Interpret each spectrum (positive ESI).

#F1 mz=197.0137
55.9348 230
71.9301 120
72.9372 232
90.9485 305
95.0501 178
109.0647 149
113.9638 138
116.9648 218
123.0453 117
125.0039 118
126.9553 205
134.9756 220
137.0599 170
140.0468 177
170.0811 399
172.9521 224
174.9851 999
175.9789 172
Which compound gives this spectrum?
Reads as inorganic or metal-containing ion. Estimated probability 0.80. tR 0.9 min.

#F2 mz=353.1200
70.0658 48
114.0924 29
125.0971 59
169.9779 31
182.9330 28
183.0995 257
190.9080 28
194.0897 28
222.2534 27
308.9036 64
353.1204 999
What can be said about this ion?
Low-mass fragments fit 125.0971 C8H13O+, 114.0924 C6H12NO+, 70.0658 C4H8N+. Often a marker: 70.0658 (proline immonium); isomers are possible. tR 0.9 min.

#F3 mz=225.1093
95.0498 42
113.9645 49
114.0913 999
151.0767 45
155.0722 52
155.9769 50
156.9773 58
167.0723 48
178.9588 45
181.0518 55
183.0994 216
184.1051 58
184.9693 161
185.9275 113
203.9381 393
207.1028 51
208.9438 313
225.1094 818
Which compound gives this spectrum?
Tentative composition C10H18NaO4+. This scan alone may not settle the call. Much of the strong signal is not assigned to this ion. tR 0.9 min.

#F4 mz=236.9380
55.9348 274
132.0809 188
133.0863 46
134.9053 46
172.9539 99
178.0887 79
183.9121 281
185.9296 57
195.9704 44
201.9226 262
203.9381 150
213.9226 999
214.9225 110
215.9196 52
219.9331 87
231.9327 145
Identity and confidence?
Reads as inorganic or metal-containing ion. Estimated probability 0.80. tR 0.9 min.

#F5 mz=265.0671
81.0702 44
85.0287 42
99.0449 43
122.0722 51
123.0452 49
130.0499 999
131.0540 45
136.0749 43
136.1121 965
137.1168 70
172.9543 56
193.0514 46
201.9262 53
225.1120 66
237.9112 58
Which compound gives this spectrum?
Low-mass fragments fit 130.0499 C5H8NO3+. Ranked ion formulas (unconfirmed): C9H17N2O3S2+ (score 0.33, explains 65%). tR 0.9 min.

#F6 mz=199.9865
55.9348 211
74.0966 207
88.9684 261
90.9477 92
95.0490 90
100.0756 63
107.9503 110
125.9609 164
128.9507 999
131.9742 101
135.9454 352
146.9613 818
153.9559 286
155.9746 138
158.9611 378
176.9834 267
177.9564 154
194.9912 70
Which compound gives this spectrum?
Reads as inorganic or metal-containing ion. Estimated probability 0.80. tR 0.9 min.

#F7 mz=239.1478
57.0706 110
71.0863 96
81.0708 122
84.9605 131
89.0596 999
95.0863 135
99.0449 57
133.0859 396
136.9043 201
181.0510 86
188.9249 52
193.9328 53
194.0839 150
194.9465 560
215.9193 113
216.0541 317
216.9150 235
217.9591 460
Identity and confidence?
[M+H]+ of C10H22O6; best candidate, uncertain: pentaethylene glycol, OCCOCCOCCOCCOCCO. Much of the strong signal is not assigned to this ion. tR 0.9 min.

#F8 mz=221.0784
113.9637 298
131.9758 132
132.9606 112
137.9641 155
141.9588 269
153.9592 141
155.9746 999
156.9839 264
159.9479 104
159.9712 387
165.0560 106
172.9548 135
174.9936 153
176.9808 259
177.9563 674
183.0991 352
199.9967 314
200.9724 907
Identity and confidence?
Tentative composition C10H14NaO4+. This scan alone may not settle the call. Much of the strong signal is not assigned to this ion. tR 0.9 min.

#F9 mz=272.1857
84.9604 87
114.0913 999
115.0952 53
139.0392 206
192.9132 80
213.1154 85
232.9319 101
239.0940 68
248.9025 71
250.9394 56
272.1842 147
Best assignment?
Tentative composition C14H26NO4+. The call may need more than this one scan. Estimated probability 0.64. tR 0.9 min.
Assigned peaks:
114.0913 C6H12NO+
139.0392 C7H7O3+
272.1842 precursor

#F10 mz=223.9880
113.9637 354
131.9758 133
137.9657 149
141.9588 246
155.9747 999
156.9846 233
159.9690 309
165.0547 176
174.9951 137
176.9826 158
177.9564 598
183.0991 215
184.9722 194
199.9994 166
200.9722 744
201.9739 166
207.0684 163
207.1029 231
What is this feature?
Reads as inorganic or metal-containing ion. Estimated probability 0.80. tR 1.0 min.

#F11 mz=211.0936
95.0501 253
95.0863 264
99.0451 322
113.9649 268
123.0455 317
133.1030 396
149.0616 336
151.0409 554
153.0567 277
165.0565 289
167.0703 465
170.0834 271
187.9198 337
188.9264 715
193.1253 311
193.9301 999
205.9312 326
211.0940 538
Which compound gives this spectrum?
Tentative composition C9H16NaO4+. The call may need more than this one scan. Much of the strong signal is not assigned to this ion. tR 1.0 min.

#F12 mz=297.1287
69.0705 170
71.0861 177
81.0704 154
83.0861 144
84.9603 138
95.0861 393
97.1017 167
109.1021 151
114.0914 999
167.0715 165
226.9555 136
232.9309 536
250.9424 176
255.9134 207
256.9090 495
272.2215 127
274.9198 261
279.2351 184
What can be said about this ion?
Low-mass fragments fit 109.1021 C8H13+, 97.1017 C7H13+, 95.0861 C7H11+, 83.0861 C6H11+, 81.0704 C6H9+, 71.0861 C5H11+, 69.0705 C5H9+. tR 1.0 min.

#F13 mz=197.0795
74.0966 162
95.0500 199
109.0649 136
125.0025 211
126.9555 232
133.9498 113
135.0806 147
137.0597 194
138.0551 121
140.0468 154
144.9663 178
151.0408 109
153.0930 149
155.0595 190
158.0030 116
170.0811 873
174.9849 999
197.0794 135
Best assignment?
The ion is C10H13O4+. This scan alone may not settle the call. Much of the strong signal is not assigned to this ion. tR 1.0 min.

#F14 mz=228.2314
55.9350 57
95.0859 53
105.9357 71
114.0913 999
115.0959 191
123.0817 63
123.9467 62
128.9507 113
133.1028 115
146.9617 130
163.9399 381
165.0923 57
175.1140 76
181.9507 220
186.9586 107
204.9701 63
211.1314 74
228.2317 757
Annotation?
Tentative composition C14H30NO+. tR 1.0 min.

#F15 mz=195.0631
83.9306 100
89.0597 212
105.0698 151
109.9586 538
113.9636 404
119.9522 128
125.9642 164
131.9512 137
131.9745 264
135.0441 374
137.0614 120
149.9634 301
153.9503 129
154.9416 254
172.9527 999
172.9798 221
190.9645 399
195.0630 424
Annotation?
Tentative composition C10H11O4+. This scan alone may not settle the call. Much of the strong signal is not assigned to this ion. tR 1.0 min.

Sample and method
Sample origin: Homo sapiens
Acquired on: Q Exactive
Preparation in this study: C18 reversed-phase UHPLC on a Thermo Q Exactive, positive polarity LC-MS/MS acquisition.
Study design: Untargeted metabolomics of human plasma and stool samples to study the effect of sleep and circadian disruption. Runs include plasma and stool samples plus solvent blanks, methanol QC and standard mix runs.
Method: C18 RP-UHPLC, positive mode, Q Exactive
Material: feces
Project: ONR HumanStudy
